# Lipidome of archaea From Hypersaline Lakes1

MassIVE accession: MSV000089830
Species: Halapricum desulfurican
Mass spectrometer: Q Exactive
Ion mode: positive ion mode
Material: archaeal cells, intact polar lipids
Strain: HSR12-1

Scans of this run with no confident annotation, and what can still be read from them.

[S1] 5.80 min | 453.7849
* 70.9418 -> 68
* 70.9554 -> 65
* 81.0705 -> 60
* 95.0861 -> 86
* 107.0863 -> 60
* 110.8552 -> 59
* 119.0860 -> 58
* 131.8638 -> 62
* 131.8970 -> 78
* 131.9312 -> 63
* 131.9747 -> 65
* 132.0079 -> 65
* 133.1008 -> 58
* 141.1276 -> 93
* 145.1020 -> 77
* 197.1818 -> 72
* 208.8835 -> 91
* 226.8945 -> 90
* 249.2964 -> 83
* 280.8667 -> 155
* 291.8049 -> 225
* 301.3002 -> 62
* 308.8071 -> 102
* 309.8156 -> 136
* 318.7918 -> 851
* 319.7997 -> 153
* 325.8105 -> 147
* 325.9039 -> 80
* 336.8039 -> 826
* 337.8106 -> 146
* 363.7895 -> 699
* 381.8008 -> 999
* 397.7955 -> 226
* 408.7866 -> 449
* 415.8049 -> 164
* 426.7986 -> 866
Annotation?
Likely inorganic or metal-containing ion. Confidence 0.80.

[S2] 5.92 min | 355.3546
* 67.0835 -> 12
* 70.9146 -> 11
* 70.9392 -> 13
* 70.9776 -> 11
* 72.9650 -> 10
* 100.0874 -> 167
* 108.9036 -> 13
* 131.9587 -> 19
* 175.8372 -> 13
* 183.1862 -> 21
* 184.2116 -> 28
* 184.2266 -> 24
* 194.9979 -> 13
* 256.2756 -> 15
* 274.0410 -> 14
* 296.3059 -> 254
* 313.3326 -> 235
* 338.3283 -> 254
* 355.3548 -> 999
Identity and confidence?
Mass differences fit NH3 to 338.3283. Small ions: 100.0874 C4H10N3+. No formula scored well. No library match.

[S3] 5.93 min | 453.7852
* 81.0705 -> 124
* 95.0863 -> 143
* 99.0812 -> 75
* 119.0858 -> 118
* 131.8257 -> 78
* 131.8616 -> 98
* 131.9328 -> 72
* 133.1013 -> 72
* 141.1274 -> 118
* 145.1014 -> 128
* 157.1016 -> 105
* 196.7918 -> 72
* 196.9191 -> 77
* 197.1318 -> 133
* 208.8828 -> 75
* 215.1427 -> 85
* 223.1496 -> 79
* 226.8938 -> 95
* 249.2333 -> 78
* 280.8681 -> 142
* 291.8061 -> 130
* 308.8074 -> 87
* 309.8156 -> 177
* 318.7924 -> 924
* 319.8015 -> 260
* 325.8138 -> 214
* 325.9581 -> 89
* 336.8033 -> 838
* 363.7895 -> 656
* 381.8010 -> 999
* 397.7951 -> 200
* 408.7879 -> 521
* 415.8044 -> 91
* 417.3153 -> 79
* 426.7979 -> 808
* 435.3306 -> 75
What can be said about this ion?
Likely inorganic or metal-containing ion. Confidence 0.80.

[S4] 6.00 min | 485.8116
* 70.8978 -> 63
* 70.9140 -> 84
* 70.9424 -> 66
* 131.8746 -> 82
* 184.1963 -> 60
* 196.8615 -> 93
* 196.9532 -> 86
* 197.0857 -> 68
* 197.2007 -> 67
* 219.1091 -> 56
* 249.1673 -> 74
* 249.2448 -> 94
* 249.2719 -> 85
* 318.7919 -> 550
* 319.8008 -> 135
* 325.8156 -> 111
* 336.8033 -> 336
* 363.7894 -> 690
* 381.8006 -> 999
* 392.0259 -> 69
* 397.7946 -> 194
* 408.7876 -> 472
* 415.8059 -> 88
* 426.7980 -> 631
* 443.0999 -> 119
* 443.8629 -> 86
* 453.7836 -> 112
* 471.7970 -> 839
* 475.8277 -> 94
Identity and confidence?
Likely inorganic or metal-containing ion. Confidence 0.80.

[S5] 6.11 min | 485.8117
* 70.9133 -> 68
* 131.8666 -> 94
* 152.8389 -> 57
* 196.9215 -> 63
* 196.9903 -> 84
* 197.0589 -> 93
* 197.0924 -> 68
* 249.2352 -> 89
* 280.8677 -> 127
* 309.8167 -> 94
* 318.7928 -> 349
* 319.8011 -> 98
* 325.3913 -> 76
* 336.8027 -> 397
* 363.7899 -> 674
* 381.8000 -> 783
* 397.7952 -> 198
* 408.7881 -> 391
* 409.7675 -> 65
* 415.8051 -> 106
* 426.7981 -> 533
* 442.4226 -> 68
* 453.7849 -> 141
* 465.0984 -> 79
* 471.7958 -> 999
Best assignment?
Likely inorganic or metal-containing ion. Confidence 0.80.

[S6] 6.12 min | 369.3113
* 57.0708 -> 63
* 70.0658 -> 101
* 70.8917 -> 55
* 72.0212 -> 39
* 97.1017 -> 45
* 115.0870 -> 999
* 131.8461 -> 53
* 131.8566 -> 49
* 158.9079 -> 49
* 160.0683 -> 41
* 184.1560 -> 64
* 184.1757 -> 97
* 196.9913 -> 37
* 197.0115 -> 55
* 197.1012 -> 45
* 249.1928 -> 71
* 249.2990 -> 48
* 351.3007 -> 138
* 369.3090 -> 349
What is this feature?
[M+H-H2O]+ of C21H42N2O4; a weak lead is 3-hydroxyhexadecanoyl ornithine, CCCCCCCCCCCCCC(O)CC(=O)NC(CCCN)C(=O)O or something close to it. Confidence 0.62.
Assigned peaks: m/z 369.3090 precursor | m/z 115.0870 C5H11N2O+ | m/z 97.1017 C7H13+ | m/z 70.0658 C4H8N+ | m/z 57.0708 C4H9+
Candidates, with the chance of each: 3-hydroxyhexadecanoyl ornithine, CCCCCCCCCCCCCC(O)CC(=O)NC(CCCN)C(=O)O as [M+H-H2O]+: 6% | 3-hydroxy-N-[(3R)-2-oxopiperidin-3-yl]hexadecanamide, CCCCCCCCCCCCCC(O)CC(=O)NC1CCCNC1=O as [M+H]+: 5% | other: 89%

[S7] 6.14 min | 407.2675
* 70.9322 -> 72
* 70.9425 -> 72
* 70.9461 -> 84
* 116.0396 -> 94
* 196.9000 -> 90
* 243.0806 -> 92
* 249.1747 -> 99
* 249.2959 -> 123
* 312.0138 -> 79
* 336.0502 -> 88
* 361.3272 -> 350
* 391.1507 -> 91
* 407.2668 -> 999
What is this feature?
Ion formula C21H40KN2O3+; adduct and structure open. This ion alone may not settle the call.

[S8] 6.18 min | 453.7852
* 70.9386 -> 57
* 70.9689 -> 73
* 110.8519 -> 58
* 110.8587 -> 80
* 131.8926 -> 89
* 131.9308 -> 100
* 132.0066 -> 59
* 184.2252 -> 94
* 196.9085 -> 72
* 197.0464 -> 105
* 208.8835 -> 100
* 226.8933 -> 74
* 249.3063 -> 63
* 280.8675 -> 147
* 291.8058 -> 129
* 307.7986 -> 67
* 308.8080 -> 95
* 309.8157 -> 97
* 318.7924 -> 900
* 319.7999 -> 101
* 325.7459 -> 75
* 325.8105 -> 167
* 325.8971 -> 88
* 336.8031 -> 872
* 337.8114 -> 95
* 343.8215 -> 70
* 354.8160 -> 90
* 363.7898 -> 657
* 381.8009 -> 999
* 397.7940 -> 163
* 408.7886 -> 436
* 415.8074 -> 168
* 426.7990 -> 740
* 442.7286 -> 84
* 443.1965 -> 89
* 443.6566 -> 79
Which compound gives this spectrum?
Likely inorganic or metal-containing ion. Confidence 0.80.

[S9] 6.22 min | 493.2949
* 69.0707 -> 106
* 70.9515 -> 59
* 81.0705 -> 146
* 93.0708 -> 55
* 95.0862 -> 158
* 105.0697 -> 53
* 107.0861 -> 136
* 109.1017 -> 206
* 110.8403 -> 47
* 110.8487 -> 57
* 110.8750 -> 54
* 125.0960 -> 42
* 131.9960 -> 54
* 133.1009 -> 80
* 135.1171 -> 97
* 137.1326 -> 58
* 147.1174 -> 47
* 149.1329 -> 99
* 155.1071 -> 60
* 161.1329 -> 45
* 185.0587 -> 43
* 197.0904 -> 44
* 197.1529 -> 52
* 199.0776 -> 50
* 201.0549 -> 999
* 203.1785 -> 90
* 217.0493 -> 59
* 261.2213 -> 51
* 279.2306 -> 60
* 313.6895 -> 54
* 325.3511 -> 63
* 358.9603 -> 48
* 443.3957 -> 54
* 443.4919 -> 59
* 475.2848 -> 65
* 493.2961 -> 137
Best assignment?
Small ions: 155.1071 C9H15O2+, 149.1329 C11H17+, 135.1171 C10H15+, 109.1017 C8H13+, 107.0861 C8H11+, 95.0862 C7H11+, 81.0705 C6H9+. No formula scored well. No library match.

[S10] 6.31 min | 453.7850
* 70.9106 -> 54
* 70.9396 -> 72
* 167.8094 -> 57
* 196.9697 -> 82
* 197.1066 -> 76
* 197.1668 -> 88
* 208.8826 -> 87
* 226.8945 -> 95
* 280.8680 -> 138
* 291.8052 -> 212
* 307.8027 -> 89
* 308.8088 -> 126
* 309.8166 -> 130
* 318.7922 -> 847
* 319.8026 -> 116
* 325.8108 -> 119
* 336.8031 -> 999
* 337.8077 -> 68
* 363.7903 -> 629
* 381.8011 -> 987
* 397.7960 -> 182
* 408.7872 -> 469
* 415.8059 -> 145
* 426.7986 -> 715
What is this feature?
Likely inorganic or metal-containing ion. Confidence 0.80.

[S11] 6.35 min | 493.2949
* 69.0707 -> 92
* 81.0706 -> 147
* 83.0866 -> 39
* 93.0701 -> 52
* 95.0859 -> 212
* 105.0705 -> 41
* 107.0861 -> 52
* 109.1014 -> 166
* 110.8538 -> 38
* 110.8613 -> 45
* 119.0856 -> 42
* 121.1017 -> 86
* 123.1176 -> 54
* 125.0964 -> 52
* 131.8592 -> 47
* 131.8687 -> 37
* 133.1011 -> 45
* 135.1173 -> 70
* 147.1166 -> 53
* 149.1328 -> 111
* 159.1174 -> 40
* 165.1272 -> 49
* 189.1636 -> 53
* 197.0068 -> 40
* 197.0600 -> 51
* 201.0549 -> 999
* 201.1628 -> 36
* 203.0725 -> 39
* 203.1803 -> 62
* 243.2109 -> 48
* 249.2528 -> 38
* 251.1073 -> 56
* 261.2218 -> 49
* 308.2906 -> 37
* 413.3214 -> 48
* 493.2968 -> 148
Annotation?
Small ions: 149.1328 C11H17+, 135.1173 C10H15+, 125.0964 C8H13O+, 123.1176 C9H15+, 121.1017 C9H13+, 109.1014 C8H13+, 107.0861 C8H11+, 95.0859 C7H11+, 93.0701 C7H9+, 81.0706 C6H9+. Tentative formulas, best first: C23H45N2O7S+ (81% of fragment height). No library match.

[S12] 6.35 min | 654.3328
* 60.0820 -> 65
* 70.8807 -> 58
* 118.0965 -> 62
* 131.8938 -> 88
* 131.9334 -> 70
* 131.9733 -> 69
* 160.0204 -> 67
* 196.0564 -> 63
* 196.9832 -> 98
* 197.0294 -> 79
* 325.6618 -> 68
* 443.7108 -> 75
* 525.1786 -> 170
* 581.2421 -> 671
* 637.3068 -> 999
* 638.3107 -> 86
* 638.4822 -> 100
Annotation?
Best ion formula, uncertain: C33H54NO8P2+. Confidence 0.51.
Assigned peaks: m/z 637.3068 C33H51O8P2+ (NH3 lost)
Candidates for C33H50O8P2 [M+NH4]+, with the chance of each: CC(C)(C)c1ccc(OP2(=O)OCC3(CO2)COP(=O)(Oc2ccc(C(C)(C)C)cc2C(C)(C)C)OC3)c(C(C)(C)C)c1: 38% | other: 62%

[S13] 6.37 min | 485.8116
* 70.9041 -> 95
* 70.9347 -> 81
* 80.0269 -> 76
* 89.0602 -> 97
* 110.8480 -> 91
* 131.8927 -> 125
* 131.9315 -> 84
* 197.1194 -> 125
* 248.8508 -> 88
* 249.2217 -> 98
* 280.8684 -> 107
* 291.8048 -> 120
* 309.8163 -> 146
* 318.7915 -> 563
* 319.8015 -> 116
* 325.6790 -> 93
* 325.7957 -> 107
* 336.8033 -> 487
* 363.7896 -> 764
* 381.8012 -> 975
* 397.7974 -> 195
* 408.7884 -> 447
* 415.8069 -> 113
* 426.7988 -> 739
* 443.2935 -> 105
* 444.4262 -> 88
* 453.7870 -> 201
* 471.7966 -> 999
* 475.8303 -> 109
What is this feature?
Likely inorganic or metal-containing ion. Confidence 0.80.

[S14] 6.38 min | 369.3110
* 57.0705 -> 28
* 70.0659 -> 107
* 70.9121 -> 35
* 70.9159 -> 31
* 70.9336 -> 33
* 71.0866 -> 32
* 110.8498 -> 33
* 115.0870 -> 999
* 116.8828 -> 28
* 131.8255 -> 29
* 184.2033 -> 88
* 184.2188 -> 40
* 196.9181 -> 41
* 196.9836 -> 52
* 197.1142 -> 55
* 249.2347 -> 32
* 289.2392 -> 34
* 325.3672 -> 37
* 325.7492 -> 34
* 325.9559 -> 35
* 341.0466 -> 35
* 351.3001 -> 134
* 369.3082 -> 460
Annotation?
Best ion formula, uncertain: C21H41N2O3+. This scan alone may not settle the call. Confidence 0.79.
Assigned peaks: m/z 115.0870 C5H11N2O+ | m/z 70.0659 C4H8N+

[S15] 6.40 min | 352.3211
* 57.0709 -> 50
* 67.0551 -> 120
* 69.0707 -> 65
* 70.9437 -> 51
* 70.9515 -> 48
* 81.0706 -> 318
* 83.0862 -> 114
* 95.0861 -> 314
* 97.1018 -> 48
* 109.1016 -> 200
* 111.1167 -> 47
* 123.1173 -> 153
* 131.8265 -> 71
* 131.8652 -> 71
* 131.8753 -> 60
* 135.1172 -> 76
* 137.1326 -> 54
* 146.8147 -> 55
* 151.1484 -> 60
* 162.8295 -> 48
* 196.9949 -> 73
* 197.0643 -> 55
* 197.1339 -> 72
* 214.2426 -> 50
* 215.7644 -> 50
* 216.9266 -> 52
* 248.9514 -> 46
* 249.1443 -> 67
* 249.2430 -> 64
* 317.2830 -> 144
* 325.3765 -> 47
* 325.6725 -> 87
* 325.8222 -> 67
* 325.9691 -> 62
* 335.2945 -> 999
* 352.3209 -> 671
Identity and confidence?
Ion formula C22H42NO2+; adduct and structure open. Confidence 0.99.
Assigned peaks: m/z 352.3209 precursor | m/z 151.1484 C11H19+ | m/z 137.1326 C10H17+ | m/z 135.1172 C10H15+ | m/z 123.1173 C9H15+ | m/z 111.1167 C8H15+ | m/z 109.1016 C8H13+ | m/z 97.1018 C7H13+ | m/z 95.0861 C7H11+ | m/z 83.0862 C6H11+ | m/z 81.0706 C6H9+ | m/z 69.0707 C5H9+ | m/z 67.0551 C5H7+ | m/z 57.0709 C4H9+

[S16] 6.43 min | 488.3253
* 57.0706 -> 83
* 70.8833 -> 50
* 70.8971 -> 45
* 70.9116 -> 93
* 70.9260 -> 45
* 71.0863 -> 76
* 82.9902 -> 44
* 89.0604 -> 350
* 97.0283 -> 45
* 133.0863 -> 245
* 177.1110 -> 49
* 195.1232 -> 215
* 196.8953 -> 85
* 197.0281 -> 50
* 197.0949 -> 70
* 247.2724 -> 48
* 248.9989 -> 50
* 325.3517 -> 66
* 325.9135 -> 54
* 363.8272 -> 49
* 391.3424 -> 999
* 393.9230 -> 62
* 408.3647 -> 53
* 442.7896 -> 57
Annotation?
Ion formula C22H50NO8S+; adduct and structure open.
